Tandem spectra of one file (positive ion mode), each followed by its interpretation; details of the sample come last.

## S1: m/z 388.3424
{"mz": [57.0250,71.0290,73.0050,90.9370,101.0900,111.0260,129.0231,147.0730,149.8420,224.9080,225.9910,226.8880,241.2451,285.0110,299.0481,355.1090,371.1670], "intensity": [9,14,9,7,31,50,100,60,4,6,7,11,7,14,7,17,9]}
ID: Ion formula probably C22H46NO4+. This scan alone may not settle the call. Some main peaks are unassigned, so the spectrum may be mixed. Retention 58.1 min.

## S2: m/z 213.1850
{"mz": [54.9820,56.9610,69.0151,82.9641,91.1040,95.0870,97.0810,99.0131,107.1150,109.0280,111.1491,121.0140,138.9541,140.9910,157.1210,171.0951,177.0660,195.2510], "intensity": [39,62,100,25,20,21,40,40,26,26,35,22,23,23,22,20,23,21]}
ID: Ion formula probably C13H25O2+. Some main peaks are unassigned, so the spectrum may be mixed. Retention 58.1 min.

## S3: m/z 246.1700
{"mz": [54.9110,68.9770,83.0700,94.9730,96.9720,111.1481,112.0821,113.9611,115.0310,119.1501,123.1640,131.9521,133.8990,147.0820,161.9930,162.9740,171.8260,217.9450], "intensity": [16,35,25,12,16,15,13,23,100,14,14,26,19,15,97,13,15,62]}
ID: Ion formula probably C12H24NO4+. Some main peaks are unassigned, so the spectrum may be mixed. Retention 58.1 min.

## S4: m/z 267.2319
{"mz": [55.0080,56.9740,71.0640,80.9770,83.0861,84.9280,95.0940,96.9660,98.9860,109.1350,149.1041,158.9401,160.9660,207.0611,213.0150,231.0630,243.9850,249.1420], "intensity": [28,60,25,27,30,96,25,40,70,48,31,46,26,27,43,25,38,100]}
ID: Ion formula probably C17H31O2+. Some main peaks are unassigned, so the spectrum may be mixed. Retention 58.1 min.

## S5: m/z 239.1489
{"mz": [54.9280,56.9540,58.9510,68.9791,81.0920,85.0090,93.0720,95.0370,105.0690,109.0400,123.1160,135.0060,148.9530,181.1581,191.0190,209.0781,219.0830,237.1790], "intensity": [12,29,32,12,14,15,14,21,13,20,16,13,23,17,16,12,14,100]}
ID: Unassigned. Retention 58.1 min.

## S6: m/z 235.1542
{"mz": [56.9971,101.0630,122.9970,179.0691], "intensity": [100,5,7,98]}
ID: Ion C11H23O5+, likely [M+H]+ of C11H22O5; structure open. This scan alone may not settle the call. Confidence 0.78. Retention 58.1 min.
Annotated peaks: 56.9971 = C2HO2+

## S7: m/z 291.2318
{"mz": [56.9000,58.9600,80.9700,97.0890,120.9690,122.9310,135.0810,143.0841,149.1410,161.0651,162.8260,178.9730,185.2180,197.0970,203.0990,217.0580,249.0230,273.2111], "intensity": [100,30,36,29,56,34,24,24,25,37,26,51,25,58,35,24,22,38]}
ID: Ion formula probably C19H31O2+. Some main peaks are unassigned, so the spectrum may be mixed. Retention 58.1 min.

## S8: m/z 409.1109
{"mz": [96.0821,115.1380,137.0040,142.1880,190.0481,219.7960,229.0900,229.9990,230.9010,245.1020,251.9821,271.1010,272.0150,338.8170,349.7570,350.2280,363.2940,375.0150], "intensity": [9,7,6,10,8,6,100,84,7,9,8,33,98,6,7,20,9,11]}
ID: Unknown. Retention 58.1 min.

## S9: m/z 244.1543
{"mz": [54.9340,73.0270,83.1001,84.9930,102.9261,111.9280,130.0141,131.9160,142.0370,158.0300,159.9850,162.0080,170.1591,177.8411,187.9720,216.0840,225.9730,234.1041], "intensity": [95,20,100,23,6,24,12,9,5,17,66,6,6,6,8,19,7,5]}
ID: Ion formula probably C12H22NO4+. This scan alone may not settle the call. Some main peaks are unassigned, so the spectrum may be mixed. Retention 58.1 min.

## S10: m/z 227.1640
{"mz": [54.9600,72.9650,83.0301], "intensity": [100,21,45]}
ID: The ion is C13H23O3+. This scan alone may not settle the call. Some main peaks are unassigned, so the spectrum may be mixed. Retention 58.1 min.

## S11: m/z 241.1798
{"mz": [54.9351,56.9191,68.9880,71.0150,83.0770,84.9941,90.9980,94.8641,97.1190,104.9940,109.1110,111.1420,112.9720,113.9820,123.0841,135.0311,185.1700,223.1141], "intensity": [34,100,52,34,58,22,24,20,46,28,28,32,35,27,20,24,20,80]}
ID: Not annotated. Retention 58.1 min.

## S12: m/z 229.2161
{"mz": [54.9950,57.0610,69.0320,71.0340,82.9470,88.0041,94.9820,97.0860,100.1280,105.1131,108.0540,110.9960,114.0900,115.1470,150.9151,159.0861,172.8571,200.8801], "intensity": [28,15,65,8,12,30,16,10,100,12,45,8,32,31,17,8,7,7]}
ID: Ion formula probably C14H29O2+. Retention 58.1 min.

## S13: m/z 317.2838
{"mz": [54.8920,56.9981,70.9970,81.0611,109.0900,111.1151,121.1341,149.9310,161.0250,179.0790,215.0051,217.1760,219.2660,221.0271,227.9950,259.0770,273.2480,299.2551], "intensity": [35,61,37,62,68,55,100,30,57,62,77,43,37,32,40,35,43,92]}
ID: No confident match or formula. Retention 58.1 min.

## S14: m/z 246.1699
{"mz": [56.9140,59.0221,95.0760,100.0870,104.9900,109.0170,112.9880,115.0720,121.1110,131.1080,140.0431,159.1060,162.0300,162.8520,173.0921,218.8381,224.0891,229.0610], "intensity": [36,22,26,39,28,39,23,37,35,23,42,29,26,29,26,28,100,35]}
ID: Ion formula probably C12H24NO4+. Some main peaks are unassigned, so the spectrum may be mixed. Retention 58.1 min.

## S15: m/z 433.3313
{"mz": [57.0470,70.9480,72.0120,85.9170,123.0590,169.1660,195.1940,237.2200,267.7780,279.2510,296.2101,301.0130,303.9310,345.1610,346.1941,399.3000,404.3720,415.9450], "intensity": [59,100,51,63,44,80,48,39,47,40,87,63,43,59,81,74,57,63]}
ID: Ion formula probably C27H45O4+. This scan alone may not settle the call. Some main peaks are unassigned, so the spectrum may be mixed. Retention 58.1 min.

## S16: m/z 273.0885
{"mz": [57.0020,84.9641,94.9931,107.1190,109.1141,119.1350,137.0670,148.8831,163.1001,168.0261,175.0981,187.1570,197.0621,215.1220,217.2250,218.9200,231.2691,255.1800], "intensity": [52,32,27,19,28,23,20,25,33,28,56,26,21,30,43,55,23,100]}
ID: Unassigned. Retention 58.1 min.

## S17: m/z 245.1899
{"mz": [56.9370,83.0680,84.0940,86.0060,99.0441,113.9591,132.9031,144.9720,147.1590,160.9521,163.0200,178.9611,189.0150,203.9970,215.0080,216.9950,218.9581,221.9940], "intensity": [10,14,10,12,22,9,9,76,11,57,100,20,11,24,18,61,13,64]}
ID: Ion formula probably C17H25O+. This ion alone may not settle the call. Some main peaks are unassigned, so the spectrum may be mixed. Retention 58.1 min.

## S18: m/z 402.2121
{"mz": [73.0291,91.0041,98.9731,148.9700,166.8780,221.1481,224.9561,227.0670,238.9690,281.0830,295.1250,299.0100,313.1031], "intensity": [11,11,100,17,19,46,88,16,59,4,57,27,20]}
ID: Ion formula probably C19H32NO8+. This scan alone may not settle the call. Some main peaks are unassigned, so the spectrum may be mixed. Retention 58.1 min.

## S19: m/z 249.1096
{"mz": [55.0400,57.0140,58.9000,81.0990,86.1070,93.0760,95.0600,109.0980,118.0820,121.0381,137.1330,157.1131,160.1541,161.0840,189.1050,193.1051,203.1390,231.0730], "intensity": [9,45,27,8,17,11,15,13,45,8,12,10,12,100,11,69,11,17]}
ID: Ion formula probably C12H18NaO4+. This ion alone may not settle the call. Some main peaks are unassigned, so the spectrum may be mixed. Retention 58.1 min.

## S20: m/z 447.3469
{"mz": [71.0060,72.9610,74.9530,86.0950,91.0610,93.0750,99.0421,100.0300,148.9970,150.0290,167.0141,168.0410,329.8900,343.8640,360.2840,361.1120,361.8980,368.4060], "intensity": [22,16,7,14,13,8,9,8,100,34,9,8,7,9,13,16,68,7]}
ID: No annotation. Retention 58.1 min.

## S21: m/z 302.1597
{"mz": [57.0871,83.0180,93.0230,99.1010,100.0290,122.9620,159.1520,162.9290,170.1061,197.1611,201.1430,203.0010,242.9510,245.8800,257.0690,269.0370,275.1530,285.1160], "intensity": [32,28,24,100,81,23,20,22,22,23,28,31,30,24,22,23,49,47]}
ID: The ion is C14H24NO6+. This scan alone may not settle the call. Some main peaks are unassigned, so the spectrum may be mixed. Retention 58.1 min.

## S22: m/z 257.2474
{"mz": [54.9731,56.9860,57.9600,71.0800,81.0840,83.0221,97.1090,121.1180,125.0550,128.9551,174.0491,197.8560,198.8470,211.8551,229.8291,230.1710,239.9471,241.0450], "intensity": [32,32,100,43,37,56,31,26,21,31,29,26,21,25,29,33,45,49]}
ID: Ion formula probably C16H33O2+. Some main peaks are unassigned, so the spectrum may be mixed. Retention 58.1 min.

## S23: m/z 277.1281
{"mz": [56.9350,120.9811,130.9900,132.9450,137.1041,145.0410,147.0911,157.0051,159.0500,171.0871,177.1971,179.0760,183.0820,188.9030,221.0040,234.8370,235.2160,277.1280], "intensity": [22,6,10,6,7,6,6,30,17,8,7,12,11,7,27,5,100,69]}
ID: Unknown. Retention 58.1 min.

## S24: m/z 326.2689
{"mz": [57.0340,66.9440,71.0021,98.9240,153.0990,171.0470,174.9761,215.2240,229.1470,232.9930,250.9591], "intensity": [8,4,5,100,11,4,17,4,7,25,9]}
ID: Ion formula probably C19H36NO3+. Some main peaks are unassigned, so the spectrum may be mixed. Retention 58.1 min.

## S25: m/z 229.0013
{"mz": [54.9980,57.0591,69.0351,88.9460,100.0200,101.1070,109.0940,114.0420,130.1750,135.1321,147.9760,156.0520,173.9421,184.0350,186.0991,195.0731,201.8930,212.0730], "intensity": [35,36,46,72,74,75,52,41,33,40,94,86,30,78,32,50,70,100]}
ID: Unknown. Retention 58.1 min.

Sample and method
Sample origin: Homo sapiens
Mass spectrometer: Orbitrap Eclipse
Method: MS/MS in quadrupole linear ion trap
Material: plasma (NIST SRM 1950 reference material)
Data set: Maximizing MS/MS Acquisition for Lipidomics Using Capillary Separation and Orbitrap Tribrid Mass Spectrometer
Tags: lipidomics, nanoLC, tribrid instrument
